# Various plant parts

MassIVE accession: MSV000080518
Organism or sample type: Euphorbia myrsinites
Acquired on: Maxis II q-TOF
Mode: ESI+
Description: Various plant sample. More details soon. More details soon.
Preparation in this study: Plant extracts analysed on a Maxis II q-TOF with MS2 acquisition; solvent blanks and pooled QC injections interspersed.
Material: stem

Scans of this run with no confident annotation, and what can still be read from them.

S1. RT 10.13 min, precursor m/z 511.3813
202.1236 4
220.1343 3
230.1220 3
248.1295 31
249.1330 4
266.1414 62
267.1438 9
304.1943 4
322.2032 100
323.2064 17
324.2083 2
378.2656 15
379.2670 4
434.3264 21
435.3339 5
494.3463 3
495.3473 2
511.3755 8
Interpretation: Likely formula C28H47NO6 ([M+NH4]+, ion C28H51N2O6+).
Peaks:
  248.1295 C14H18NO3+
  322.2032 C18H28NO4+
  434.3264 C26H44NO4+ loss of C2H7NO2
  511.3755 C28H51N2O6+ precursor

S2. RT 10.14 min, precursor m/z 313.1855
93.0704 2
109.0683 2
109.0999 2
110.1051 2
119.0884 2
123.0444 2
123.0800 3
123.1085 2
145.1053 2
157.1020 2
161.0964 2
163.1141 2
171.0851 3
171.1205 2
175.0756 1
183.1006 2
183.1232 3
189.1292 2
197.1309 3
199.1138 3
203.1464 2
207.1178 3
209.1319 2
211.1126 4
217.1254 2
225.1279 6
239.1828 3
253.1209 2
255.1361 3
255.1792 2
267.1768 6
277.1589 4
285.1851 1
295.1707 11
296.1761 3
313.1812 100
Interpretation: Mass differences fit C2H2O3 to 239.1828, C8H13NO5 to 110.1051. Low-mass fragments fit 93.0704 C7H9+. Formula candidates: C17H29O3S+ (score 0.44, explains 78%).

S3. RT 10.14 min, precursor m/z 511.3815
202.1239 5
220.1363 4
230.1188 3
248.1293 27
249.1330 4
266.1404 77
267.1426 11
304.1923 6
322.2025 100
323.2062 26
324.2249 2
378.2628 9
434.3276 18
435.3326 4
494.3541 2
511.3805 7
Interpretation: Likely formula C28H47NO6 ([M+NH4]+, ion C28H51N2O6+).
Peaks:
  202.1239 C13H16NO+
  248.1293 C14H18NO3+
  322.2025 C18H28NO4+
  378.2628 C22H36NO4+
  434.3276 C26H44NO4+ loss of C2H7NO2

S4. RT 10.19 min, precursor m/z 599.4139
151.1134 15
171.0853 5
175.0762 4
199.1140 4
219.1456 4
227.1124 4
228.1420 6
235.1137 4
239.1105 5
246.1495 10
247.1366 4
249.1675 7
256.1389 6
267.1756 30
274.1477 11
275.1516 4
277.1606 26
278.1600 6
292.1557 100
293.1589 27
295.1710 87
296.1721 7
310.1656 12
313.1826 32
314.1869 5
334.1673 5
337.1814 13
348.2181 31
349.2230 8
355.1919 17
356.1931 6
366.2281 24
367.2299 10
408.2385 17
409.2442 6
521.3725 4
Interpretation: Unknown.

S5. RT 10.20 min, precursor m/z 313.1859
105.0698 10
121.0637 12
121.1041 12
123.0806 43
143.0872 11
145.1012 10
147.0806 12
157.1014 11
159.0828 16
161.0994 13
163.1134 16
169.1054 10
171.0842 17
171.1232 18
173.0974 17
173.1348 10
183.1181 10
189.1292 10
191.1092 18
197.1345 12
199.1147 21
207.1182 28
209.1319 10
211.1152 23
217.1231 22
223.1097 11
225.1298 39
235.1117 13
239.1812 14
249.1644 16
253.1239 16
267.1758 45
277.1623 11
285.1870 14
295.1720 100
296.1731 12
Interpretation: Mass differences fit 2 H2O to 277.1623. Formula candidates: C17H29O3S+ (score 0.09, explains 92%).

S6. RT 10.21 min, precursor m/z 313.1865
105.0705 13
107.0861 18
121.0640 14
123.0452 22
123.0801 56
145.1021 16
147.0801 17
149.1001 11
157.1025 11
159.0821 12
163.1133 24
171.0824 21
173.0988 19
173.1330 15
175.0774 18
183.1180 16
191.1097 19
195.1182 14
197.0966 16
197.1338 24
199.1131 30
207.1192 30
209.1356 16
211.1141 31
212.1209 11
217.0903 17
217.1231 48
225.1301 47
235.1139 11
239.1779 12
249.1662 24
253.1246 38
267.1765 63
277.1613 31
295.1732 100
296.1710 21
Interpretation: Mass differences fit H2O to 295.1732. Low-mass fragments fit 107.0861 C8H11+. Formula candidates: C17H29O3S+ (score 0.49, explains 96%).

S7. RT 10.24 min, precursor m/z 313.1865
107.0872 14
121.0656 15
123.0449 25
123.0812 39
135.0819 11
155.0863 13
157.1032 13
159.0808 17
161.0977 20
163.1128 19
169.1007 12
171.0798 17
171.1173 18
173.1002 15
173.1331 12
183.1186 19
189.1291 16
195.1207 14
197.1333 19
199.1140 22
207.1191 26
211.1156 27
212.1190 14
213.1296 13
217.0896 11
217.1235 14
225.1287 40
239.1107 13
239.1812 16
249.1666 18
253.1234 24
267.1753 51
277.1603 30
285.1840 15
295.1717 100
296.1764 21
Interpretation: Low-mass fragments fit 107.0872 C8H11+. Formula candidates: C17H29O3S+ (score 0.21, explains 100%).

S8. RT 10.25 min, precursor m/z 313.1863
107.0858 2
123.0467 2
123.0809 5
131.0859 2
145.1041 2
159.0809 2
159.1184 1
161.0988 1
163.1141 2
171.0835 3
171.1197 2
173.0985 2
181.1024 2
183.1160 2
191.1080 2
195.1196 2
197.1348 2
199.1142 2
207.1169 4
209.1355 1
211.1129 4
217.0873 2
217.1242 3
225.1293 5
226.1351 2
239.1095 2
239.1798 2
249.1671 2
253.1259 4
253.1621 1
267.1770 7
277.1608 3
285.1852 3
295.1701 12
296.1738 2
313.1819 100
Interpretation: Formula candidates: C17H29O3S+ (score 0.40, explains 95%).

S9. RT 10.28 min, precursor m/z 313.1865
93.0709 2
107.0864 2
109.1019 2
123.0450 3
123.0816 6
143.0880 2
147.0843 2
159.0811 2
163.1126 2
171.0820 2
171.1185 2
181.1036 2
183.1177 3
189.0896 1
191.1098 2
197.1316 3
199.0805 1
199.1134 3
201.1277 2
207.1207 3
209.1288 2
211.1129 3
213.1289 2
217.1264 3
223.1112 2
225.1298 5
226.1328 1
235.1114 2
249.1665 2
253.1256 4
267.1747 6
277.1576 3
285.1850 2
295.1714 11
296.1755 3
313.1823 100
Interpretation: Low-mass fragments fit 109.1019 C8H13+, 107.0864 C8H11+, 93.0709 C7H9+. Formula candidates: C17H29O3S+ (score 0.17, explains 87%).

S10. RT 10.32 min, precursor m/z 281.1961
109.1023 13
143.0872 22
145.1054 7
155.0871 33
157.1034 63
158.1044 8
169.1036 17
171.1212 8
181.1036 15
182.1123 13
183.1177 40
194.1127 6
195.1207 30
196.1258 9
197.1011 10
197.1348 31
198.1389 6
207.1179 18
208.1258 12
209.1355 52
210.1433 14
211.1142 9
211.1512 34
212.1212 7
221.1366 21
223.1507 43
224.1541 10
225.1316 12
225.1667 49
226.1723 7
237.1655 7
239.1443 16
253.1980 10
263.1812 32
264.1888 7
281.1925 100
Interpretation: Mass differences fit C4H8 to 225.1316. Low-mass fragments fit 109.1023 C8H13+.

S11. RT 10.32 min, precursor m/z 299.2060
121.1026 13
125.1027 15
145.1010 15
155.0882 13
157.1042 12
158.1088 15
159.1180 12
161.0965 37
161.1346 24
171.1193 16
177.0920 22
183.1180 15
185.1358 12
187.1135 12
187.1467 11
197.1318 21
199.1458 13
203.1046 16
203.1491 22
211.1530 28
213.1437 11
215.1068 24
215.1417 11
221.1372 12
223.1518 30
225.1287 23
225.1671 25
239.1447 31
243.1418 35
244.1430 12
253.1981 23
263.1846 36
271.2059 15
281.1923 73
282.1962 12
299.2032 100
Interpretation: Mass differences fit 2 H2O to 263.1846, CH2O2 to 253.1981, C4H8 to 243.1418. Low-mass fragments fit 121.1026 C9H13+.

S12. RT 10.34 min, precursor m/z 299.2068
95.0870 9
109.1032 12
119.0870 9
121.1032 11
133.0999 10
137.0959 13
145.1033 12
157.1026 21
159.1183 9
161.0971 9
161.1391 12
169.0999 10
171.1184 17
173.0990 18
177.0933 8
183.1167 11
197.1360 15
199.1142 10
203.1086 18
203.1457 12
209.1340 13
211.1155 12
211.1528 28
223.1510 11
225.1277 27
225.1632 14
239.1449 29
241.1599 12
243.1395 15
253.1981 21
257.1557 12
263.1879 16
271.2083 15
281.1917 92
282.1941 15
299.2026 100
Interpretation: Low-mass fragments fit 161.1391 C6H17N4O+, 95.0870 C7H11+.

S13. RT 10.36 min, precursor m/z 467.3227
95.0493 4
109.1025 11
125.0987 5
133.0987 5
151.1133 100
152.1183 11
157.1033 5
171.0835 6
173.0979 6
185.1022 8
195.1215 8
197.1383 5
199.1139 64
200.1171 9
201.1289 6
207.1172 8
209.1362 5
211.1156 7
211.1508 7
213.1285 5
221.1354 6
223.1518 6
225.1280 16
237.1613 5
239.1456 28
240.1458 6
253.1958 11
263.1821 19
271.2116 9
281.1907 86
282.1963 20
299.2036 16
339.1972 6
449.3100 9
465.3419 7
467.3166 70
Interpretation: Low-mass fragments fit 151.1133 C10H15O+, 109.1025 C8H13+.

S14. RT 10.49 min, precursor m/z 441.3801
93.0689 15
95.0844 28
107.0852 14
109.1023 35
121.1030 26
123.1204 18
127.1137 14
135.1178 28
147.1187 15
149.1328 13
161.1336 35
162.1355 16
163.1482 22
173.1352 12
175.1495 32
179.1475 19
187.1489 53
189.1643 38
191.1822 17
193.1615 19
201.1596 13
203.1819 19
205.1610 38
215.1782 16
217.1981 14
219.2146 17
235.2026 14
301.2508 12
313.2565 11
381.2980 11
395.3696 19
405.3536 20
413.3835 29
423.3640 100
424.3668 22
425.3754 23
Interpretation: Mass differences fit CO to 413.3835. Low-mass fragments fit 149.1328 C11H17+, 135.1178 C10H15+, 109.1023 C8H13+.

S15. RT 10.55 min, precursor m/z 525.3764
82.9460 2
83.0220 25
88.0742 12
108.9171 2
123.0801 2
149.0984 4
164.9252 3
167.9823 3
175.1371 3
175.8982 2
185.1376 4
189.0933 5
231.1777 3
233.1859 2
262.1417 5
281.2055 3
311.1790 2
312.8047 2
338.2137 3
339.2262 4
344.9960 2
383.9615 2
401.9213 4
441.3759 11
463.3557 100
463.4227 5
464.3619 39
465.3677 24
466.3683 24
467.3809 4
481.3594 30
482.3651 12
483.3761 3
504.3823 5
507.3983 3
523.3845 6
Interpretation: Low-mass fragments fit 88.0742 C4H10NO+, 83.0220 C3H3N2O+.

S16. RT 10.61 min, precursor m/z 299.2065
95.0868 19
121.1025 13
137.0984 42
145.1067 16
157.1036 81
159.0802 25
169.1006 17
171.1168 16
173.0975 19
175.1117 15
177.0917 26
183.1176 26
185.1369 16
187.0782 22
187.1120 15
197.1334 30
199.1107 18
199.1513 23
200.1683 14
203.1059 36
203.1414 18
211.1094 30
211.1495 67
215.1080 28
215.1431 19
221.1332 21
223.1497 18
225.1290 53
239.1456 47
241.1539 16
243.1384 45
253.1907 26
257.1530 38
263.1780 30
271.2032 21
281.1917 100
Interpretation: Low-mass fragments fit 121.1025 C9H13+, 95.0868 C7H11+.
